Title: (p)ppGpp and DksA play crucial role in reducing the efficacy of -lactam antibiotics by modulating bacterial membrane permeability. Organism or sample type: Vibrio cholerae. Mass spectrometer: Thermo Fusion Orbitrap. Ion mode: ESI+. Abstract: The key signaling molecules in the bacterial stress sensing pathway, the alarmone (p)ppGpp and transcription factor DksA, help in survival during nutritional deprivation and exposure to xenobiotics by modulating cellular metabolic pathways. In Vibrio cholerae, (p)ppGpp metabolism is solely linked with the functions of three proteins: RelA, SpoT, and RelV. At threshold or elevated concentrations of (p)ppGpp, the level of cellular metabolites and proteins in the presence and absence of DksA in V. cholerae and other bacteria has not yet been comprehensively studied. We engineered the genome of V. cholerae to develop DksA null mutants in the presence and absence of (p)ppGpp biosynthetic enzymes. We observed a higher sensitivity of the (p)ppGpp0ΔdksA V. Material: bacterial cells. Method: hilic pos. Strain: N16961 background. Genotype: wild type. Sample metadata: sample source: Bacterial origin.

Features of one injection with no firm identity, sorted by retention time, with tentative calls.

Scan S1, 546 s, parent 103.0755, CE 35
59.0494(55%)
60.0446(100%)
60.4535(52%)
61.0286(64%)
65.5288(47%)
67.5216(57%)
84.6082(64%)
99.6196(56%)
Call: C5H11O2+; most likely C5H10O2 as [M+H]+. No structure assigned. Much of the strong signal is not assigned to this ion.

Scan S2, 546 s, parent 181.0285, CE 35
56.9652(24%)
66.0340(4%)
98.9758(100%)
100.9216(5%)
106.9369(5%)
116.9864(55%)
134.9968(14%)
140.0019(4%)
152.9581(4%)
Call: Likely inorganic or metal-containing ion.

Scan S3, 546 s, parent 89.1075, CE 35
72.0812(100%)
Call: Likely Putrescine, NCCCCN (C4H12N2, [M+H]+). Likely class: Organonitrogen compounds. This scan alone may not settle the call.
Structure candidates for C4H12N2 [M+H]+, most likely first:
- Putrescine, NCCCCN: 0.83
- other: 0.17
Peak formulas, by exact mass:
- 72.0812: C4H10N+

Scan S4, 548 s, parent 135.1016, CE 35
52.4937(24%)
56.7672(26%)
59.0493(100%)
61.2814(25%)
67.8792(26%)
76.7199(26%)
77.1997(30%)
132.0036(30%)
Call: C6H15O3+; most likely C6H14O3 as [M+H]+. No structure assigned. Much of the strong signal is not assigned to this ion.

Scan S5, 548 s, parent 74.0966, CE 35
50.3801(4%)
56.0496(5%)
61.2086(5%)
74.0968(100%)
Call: The ion is C4H12N+. This scan alone may not settle the call.

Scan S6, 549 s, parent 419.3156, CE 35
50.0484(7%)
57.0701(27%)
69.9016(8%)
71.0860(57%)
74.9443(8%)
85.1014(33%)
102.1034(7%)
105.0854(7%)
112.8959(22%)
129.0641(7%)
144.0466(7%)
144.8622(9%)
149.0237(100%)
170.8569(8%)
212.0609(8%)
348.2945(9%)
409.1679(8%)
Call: C26H43O4+; most likely C26H42O4 as [M+H]+. No structure assigned. This scan alone may not settle the call.
Structure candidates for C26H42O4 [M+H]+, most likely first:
- Diisononyl phthalate, CC(C)CCCCCCOC(=O)c1ccccc1C(=O)OCCCCCCC(C)C: 0.30
- Bis(3,5,5-trimethylhexyl) phthalate, CC(CCOC(=O)c1ccccc1C(=O)OCCC(C)CC(C)(C)C)CC(C)(C)C: 0.06
- Dinonyl phthalate, CCCCCCCCCOC(=O)c1ccccc1C(=O)OCCCCCCCCC: 0.03
- Octyl decyl phthalate, CCCCCCCCCCOC(=O)c1ccccc1C(=O)OCCCCCCCC: 0.03
- other: 0.58
Peak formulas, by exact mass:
- 57.0701: C4H9+
- 71.0860: C5H11+
- 85.1014: C6H13+
- 149.0237: C8H5O3+

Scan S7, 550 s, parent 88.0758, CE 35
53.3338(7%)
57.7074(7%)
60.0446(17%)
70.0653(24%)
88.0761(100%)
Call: C4H10NO+; most likely C4H9NO as [M+H]+. No structure assigned. This scan alone may not settle the call.
Structure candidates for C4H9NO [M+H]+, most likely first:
- 1-ethylaziridin-2-ol, CCN1CC1O: 0.17
- 2-aminobut-3-en-2-ol, C=CC(C)(N)O: 0.09
- 2-(1-Aziridinyl)ethanol, OCCN1CC1: 0.07
- other: 0.67
Peak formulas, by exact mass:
- 60.0446: C2H6NO+
- 70.0653: C4H8N+
- 88.0761: C4H10NO+ precursor

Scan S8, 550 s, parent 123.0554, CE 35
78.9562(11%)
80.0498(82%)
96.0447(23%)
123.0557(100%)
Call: Tentatively Nicotinamide, NC(=O)c1cccnc1 (C6H6N2O, [M+H]+).
Structure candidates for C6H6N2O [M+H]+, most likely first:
- Nicotinamide, NC(=O)c1cccnc1: 0.51
- Isonicotinamide, NC(=O)c1ccncc1: 0.20
- other: 0.29
Peak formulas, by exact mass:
- 80.0498: C5H6N+
- 96.0447: C5H6NO+
- 123.0557: C6H7N2O+ precursor

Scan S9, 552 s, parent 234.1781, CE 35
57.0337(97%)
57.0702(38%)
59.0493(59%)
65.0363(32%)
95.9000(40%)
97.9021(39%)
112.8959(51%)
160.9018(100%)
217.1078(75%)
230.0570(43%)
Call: Best ion formula, uncertain: C12H25O4+. The selected precursor is its M+1 isotope peak. The spectrum may be mixed.

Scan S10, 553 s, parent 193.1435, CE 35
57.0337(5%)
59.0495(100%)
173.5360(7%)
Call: C9H21O4+; most likely C9H20O4 as [M+H]+. No structure assigned. Likely class: Organooxygen compounds.
Structure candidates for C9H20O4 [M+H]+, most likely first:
- 2-[2-(2-hydroxypropoxy)propoxy]propan-1-ol, CC(O)COC(C)COC(C)CO: 0.19
- 1-[2-(2-hydroxypropoxy)propoxy]propan-2-ol, CC(O)COCC(C)OCC(C)O: 0.10
- 3-[3-(3-hydroxypropoxy)propoxy]propan-1-ol, OCCCOCCCOCCCO: 0.07
- other: 0.64
Peak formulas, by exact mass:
- 57.0337: C3H5O+
- 59.0495: C3H7O+

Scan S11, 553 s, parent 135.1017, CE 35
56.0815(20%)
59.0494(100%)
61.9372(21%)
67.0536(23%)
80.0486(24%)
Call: C6H15O3+; most likely C6H14O3 as [M+H]+. No structure assigned.
Structure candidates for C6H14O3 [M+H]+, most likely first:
- 1,2,6-Hexanetriol, OCCCCC(O)CO: 0.35
- Diglyme, COCCOCCOC: 0.15
- poly(propylene glycol) macromolecule, CC(O)COC(C)CO: 0.05
- other: 0.45
Peak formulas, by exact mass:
- 59.0494: C3H7O+
- 67.0536: C5H7+

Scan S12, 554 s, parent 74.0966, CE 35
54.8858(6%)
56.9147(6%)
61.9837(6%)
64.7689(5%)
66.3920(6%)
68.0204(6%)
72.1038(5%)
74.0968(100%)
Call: Best ion formula, uncertain: C4H12N+.

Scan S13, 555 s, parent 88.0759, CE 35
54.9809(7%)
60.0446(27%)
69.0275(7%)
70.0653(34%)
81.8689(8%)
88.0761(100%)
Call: C4H10NO+; most likely C4H9NO as [M+H]+. No structure assigned.
Structure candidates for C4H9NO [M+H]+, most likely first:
- N-ethylacetamide, CCNC(C)=O: 0.35
- 2-aminobut-3-en-2-ol, C=CC(C)(N)O: 0.11
- 1-(methylamino)prop-2-en-1-ol, C=CC(O)NC: 0.08
- other: 0.46
Peak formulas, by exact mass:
- 60.0446: C2H6NO+
- 70.0653: C4H8N+
- 88.0761: C4H10NO+ precursor

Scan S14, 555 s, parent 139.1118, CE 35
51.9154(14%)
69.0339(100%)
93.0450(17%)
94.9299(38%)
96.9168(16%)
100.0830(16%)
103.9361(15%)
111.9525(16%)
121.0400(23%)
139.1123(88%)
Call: The ion is C9H15O+. This scan alone may not settle the call.

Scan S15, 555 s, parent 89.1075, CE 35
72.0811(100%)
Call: Likely Putrescine, NCCCCN (C4H12N2, [M+H]+). This scan alone may not settle the call.
Structure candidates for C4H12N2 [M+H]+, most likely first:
- Putrescine, NCCCCN: 0.89
- other: 0.11
Peak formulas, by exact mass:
- 72.0811: C4H10N+

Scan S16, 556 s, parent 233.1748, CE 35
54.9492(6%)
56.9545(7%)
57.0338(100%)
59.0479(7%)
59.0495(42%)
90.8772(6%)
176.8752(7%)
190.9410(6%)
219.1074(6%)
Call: C12H25O4+; most likely C12H24O4 as [M+H]+. No structure assigned. This scan alone may not settle the call.
Peak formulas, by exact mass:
- 57.0338: C3H5O+
- 59.0495: C3H7O+

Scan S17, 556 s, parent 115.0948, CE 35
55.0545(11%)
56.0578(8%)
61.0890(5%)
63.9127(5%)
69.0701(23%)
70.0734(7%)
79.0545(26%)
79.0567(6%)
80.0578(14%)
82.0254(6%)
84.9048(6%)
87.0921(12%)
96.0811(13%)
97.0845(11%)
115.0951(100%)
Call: The ion is C6H12NO+. The selected precursor is its M+1 isotope peak. The spectrum may be mixed.

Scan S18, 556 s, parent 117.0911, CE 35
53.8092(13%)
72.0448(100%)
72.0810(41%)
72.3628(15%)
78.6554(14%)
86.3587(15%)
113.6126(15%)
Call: C6H13O2+; most likely C6H12O2 as [M+H]+. No structure assigned. Much of the strong signal is not assigned to this ion.

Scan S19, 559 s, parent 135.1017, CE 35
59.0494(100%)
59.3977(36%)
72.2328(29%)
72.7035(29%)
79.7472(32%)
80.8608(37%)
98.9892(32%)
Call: The ion is C6H15O3+. This scan alone may not settle the call. Much of the strong signal is not assigned to this ion.
